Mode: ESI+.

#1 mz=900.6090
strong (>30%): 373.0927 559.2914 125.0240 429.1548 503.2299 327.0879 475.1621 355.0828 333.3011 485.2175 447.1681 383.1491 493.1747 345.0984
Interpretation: Fragments with one fitting formula: 125.0240 C6H5O3+. Formula: undetermined. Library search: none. It comes off at 528 s.

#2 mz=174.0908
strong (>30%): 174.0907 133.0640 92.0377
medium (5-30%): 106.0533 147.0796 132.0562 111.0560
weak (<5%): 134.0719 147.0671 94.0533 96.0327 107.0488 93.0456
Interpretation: Neutral losses: HCN to 147.0796. Fragments with one fitting formula: 134.0719 C7H8N3+, 132.0562 C7H6N3+. Formula: undetermined. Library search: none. It comes off at 530 s.

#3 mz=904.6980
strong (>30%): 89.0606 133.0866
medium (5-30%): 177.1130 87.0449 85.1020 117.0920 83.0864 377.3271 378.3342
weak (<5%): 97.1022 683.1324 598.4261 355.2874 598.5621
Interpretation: C46H98NO15+; most likely C46H94O15 as [M+NH4]+. No structure assigned. Likely class: Organooxygen compounds. Confidence 0.86. It comes off at 526 s.
Chance of each structure for C46H94O15 [M+NH4]+: CCCCCCCCCCCCCCCCCCOCCOCCOCCOCCOCCOCCOCCOCCOCCOCCOCCOCCOCCOCCO: 48%; other: 52%
Assigned peaks: m/z 83.0864 C6H11+; m/z 85.1020 C6H13+; m/z 87.0449 C4H7O2+; m/z 89.0606 C4H9O2+; m/z 97.1022 C7H13+; m/z 117.0920 C6H13O2+; m/z 133.0866 C6H13O3+; m/z 177.1130 C8H17O4+; m/z 355.2874 C21H39O4+; m/z 377.3271 C21H45O5+

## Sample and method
Organism: Epicoccum nigrum
Acquired on: Q Exactive
Preparation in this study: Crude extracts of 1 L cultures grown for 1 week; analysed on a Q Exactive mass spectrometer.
Time: 1 week
Material: crude extract of culture
Setting: dark
Strain: cf0051
Data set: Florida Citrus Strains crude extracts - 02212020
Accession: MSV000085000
